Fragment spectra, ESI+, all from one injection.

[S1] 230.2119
58.066 100 C3H8N+
186.149 21 C10H20NO2+ (loss of C3H8)
168.139 17 C10H18NO+ (loss of C3H10O)
230.211 17 precursor
70.066 11 C4H8N+
212.164 4
71.069 3
86.097 3
210.920 3
155.051 2
134.143 2
Result: Ion formula probably C13H28NO2+. Retention time: 2.6 min.

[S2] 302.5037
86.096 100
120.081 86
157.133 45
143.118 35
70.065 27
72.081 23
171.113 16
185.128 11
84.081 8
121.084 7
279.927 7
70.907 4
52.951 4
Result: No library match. No confident formula. Low-mass fragments fit 86.096 C5H12N+, 84.081 C5H10N+, 72.081 C4H10N+, 70.065 C4H8N+. Often a marker: 86.096 (leucine or isoleucine immonium), 70.065 (proline immonium); isomers are possible. Retention time: 2.2 min.

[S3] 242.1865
129.102 100 C6H13N2O+
84.081 19 C5H10N+
86.097 15 C5H12N+
242.187 11 precursor
201.010 6
119.109 5
Result: Ion C12H24N3O2+, likely [M+H]+ of C12H23N3O2; structure open. Class: Carboxylic acids and derivatives. Retention time: 1.9 min.

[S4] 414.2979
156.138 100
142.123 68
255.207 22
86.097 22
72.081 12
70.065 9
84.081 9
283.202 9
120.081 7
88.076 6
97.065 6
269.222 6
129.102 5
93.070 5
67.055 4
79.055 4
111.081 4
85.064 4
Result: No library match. No confident formula. Low-mass fragments fit 156.138 C9H18NO+, 142.123 C8H16NO+, 129.102 C6H13N2O+, 120.081 C8H10N+, 97.065 C6H9O+, 88.076 C4H10NO+, 86.097 C5H12N+, 84.081 C5H10N+, 72.081 C4H10N+, 70.065 C4H8N+. Often a marker: 86.097 (leucine or isoleucine immonium); isomers are possible. Retention time: 3.3 min.

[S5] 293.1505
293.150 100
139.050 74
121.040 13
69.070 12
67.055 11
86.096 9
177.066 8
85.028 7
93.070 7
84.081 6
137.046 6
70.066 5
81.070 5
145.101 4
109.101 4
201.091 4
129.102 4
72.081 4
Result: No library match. Candidate ion formulas, none certain: C15H21N2O4+, score 0.44. Low-mass fragments fit 139.050 C6H7N2O2+, 129.102 C6H13N2O+, 109.101 C8H13+, 93.070 C7H9+, 86.096 C5H12N+, 85.028 C4H5O2+, 84.081 C5H10N+, 81.070 C6H9+, 70.066 C4H8N+, 69.070 C5H9+, 67.055 C5H7+. Retention time: 2.9 min.

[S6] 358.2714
86.097 100 C5H12N+
199.181 32 C11H23N2O+
70.066 13 C4H8N+
227.176 10 C12H23N2O2+
72.081 9 C4H10N+
120.081 7 C8H10N+
84.081 6 C5H10N+
105.070 6 C8H9+
199.143 5 C10H19N2O2+
129.102 4 C6H13N2O+
130.086 4 C6H12NO2+
136.831 3
67.055 3
58.065 3
55.964 3
Result: Ion C18H36N3O4+, likely [M+H]+ of C18H35N3O4; structure open. Retention time: 3.1 min.
Structure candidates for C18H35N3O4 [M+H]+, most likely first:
- Leu-leu-leu, CC(C)CC(N)C(=O)NC(CC(C)C)C(=O)NC(CC(C)C)C(=O)O: 0.15
- Ile-Ile-Ile, CCC(C)C(N)C(=O)NC(C(=O)NC(C(=O)O)C(C)CC)C(C)CC: 0.04
- none of these: 0.81

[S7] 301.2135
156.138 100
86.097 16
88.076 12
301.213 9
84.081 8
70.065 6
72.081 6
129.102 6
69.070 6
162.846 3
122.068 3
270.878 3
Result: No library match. Candidate ion formulas, none certain: C15H29N2O4+, score 0.31. Low-mass fragments fit 156.138 C9H18NO+, 88.076 C4H10NO+, 86.097 C5H12N+, 84.081 C5H10N+, 72.081 C4H10N+, 70.065 C4H8N+, 69.070 C5H9+. Often a marker: 86.097 (leucine or isoleucine immonium); isomers are possible. Retention time: 2.3 min.

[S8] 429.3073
86.097 100 C5H12N+
72.081 37 C4H10N+
70.065 21 C4H8N+
129.102 15 C6H13N2O+
120.081 15 C8H10N+
185.164 12 C10H21N2O+
199.181 12 C11H23N2O+
84.081 11 C5H10N+
227.176 10 C12H23N2O2+
213.160 9 C11H21N2O2+
305.050 8
231.171 7 C11H23N2O3+
203.139 7 C9H19N2O3+
251.229 6
305.005 6
82.897 6
Result: Ion C21H41N4O5+, likely [M+H]+ of C21H40N4O5; structure open. Retention time: 2.9 min.

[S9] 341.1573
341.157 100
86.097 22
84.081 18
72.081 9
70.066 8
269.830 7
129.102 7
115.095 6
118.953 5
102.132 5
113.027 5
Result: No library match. No confident formula. Low-mass fragments fit 129.102 C6H13N2O+, 86.097 C5H12N+, 84.081 C5H10N+, 72.081 C4H10N+, 70.066 C4H8N+. Often a marker: 86.097 (leucine or isoleucine immonium), 84.081 (lysine or pipecolate immonium), 70.066 (proline immonium); isomers are possible. Retention time: 2.8 min.

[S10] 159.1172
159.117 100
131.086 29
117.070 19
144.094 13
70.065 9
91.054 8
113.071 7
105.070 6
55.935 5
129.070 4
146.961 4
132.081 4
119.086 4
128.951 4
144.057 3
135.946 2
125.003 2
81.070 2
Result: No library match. No confident formula. Losses from the precursor: C3H6 to 117.070, C5H8 to 91.054. Low-mass fragments fit 129.070 C10H9+, 119.086 C9H11+, 117.070 C9H9+, 105.070 C8H9+, 91.054 C7H7+, 81.070 C6H9+. Often a marker: 91.054 (benzyl or tropylium); isomers are possible. Retention time: 3.3 min.

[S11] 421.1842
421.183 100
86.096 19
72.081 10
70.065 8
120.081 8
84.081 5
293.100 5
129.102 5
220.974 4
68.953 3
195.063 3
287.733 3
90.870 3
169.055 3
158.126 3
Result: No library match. No confident formula. Low-mass fragments fit 129.102 C6H13N2O+, 120.081 C8H10N+, 86.096 C5H12N+, 84.081 C5H10N+, 72.081 C4H10N+, 70.065 C4H8N+. Often a marker: 120.081 (phenylalanine immonium), 86.096 (leucine or isoleucine immonium), 84.081 (lysine or pipecolate immonium); isomers are possible. Retention time: 2.8 min.

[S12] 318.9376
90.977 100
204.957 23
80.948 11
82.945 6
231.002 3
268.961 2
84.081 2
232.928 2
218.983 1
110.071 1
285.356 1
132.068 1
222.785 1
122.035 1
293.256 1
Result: Likely inorganic or metal-containing ion. Retention time: 0.3 min.

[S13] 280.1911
280.191 100 precursor
262.180 32 C16H24NO2+ (loss of H2O)
266.023 18
265.029 13
234.184 4 C15H24NO+ (loss of CH2O2)
121.084 2
120.081 2 C8H10N+
151.099 2
84.081 1
86.097 1
122.060 1
70.065 1
264.025 1
164.107 1
68.050 1
81.070 1
72.081 1
67.055 1
Result: Ion C16H26NO3+, likely [M+H]+ of C16H25NO3; structure open. A better scan would help confirm this. Retention time: 3.3 min.

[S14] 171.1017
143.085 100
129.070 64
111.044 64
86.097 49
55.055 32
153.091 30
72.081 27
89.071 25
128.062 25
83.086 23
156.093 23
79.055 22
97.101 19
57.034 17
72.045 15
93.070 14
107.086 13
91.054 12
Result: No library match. No confident formula. Losses from the precursor: H2O to 153.091, CH2O2 + H2O to 107.086, C2H2O3 to 97.101. Low-mass fragments fit 111.044 C6H7O2+, 107.086 C8H11+, 97.101 C7H13+, 93.070 C7H9+, 83.086 C6H11+, 79.055 C6H7+, 57.034 C3H5O+, 55.055 C4H7+. Retention time: 3.4 min.

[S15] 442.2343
86.097 100 C5H12N+
120.081 84 C8H10N+
233.165 69 C14H21N2O+
70.066 15 C4H8N+
72.081 14 C4H10N+
261.160 11 C15H21N2O2+
102.092 11 C5H12NO+
84.081 11 C5H10N+
215.139 8 C10H19N2O3+
182.080 5
136.076 5 C8H10NO+
216.124 5 C10H18NO4+
123.117 4 C9H15+
202.108 4 C9H16NO4+
81.070 4
426.679 4
110.072 4
100.061 3
Result: Ion C24H32N3O5+, likely [M+H]+ of C24H31N3O5; structure open. Retention time: 3.0 min.
Structure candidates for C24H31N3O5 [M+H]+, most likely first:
- Ile-Phe-Tyr, CCC(C)C(N)C(=O)NC(Cc1ccccc1)C(=O)NC(Cc1ccc(O)cc1)C(=O)O: 0.20
- none of these: 0.80

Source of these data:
Source given for the study: environmental samples
Mass spectrometer: Q Exactive
Preparation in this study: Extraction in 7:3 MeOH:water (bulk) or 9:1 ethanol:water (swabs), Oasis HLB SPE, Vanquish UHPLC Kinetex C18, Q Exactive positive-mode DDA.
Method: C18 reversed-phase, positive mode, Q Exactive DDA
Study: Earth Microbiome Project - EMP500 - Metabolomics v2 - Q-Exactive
